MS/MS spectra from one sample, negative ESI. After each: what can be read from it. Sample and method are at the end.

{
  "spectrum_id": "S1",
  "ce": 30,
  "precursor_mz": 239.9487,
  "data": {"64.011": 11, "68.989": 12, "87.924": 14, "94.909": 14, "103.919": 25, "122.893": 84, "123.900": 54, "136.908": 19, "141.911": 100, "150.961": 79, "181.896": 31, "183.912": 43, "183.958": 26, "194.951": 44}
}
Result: Likely inorganic or metal-containing ion. tR 3556 s.

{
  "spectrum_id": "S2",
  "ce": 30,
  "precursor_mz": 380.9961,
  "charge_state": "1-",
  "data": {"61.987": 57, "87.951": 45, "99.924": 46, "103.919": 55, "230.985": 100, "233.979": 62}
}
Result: Likely inorganic or metal-containing ion. tR 3561 s.

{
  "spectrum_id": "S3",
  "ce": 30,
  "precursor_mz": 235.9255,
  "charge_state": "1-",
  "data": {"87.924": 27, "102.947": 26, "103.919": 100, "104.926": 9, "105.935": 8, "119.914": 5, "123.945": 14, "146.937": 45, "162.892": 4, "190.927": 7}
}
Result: Likely inorganic or metal-containing ion. tR 3560 s.

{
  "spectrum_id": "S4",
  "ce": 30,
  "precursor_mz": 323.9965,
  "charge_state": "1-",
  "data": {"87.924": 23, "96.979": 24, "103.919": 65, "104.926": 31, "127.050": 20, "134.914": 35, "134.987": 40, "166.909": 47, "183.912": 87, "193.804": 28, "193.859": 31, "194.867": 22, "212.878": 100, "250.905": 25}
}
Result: Likely inorganic or metal-containing ion. tR 3563 s.

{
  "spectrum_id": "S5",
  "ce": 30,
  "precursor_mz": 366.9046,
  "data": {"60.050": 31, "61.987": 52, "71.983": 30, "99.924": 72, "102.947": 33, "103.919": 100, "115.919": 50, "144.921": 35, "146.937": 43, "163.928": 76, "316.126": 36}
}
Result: Likely inorganic or metal-containing ion. tR 3554 s.

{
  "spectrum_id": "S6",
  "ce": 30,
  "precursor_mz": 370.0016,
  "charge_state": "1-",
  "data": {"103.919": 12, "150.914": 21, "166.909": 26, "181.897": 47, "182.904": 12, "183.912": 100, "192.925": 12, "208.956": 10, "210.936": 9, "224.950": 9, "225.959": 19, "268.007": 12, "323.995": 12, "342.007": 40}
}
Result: Likely inorganic or metal-containing ion. tR 3554 s.

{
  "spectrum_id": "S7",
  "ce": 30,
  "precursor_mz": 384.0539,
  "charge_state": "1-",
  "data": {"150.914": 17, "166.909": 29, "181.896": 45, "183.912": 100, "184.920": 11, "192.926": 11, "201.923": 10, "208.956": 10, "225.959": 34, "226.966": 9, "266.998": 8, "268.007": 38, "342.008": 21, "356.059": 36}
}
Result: Likely inorganic or metal-containing ion. tR 3558 s.

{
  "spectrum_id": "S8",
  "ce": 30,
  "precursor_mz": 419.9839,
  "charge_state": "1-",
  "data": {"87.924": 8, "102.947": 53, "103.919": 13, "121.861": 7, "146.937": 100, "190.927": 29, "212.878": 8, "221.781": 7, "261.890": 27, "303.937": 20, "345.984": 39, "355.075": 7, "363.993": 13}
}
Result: Likely inorganic or metal-containing ion. tR 3552 s.

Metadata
Organism listed for the study: Reticulitermes speratus
MS platform: Q Exactive
Sample metadata: tissue: Secondary queen midgut content; organism: Reticulitermes speratus; isolate: SQMC_MT548; sex: female
